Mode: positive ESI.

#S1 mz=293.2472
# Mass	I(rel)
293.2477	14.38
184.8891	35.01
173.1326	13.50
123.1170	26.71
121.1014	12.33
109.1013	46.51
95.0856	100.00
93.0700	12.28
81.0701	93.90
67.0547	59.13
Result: A weak lead: FA 18:3 methyl ester, C19H32O2, [M+H]+. Elutes at 7.3 min.
Peak formulas, by exact mass: m/z 293.2477 C19H33O2+ precursor | m/z 123.1170 C9H15+ | m/z 121.1014 C9H13+ | m/z 109.1013 C8H13+ | m/z 95.0856 C7H11+ | m/z 93.0700 C7H9+ | m/z 81.0701 C6H9+ | m/z 67.0547 C5H7+

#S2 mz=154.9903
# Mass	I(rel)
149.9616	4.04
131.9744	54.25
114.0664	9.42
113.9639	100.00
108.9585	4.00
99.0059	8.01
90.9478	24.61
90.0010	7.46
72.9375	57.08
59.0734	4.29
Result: Likely inorganic or metal-containing ion. Elutes at 7.3 min.

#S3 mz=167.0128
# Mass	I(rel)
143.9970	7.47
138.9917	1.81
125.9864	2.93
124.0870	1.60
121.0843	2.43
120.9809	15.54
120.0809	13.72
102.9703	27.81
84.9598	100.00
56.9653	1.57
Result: Likely inorganic or metal-containing ion. Elutes at 7.3 min.

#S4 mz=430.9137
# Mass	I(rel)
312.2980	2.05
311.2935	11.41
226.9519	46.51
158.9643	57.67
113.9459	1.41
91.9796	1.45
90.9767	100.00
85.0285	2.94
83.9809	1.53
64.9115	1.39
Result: Probably not a sample metabolite as such: salt cluster ion, C6H6O12Na7+. Elutes at 7.3 min.

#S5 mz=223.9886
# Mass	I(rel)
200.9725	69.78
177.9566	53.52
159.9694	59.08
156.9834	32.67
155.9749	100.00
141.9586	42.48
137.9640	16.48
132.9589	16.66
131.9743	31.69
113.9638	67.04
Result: Likely inorganic or metal-containing ion. Elutes at 7.3 min.

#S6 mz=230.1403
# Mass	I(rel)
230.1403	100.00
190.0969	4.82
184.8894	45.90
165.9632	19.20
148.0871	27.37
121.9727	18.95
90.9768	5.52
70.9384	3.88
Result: Best ion formula, uncertain: C12H16N5+. A better scan would help confirm this. Elutes at 7.3 min.

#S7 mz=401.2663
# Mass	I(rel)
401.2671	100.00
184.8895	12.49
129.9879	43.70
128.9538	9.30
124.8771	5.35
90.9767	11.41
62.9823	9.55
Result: Ion formula C23H38NaO4+; adduct and structure open. This ion alone may not settle the call. Elutes at 7.4 min.

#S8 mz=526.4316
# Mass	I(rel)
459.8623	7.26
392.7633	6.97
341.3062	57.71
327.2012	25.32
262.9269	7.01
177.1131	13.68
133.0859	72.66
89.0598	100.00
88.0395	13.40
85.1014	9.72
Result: C27H60NO8+; most likely C27H56O8 as [M+NH4]+. No structure assigned. Elutes at 7.4 min.
Peak formulas, by exact mass: m/z 327.2012 C14H31O8+ | m/z 85.1014 C6H13+
Candidates for C27H56O8 [M+NH4]+, with the chance of each: CCCCCCCCCCCCCOCCOCCOCCOCCOCCOCCOCCO 22% | CCCCCCCCCCCC(C)OCCOCCOCCOCCOCCOCCOCCO (in silico) 6% | CC(C)CCCCCCCCCCOCCOCCOCCOCCOCCOCCOCCO 4% | not listed 68%
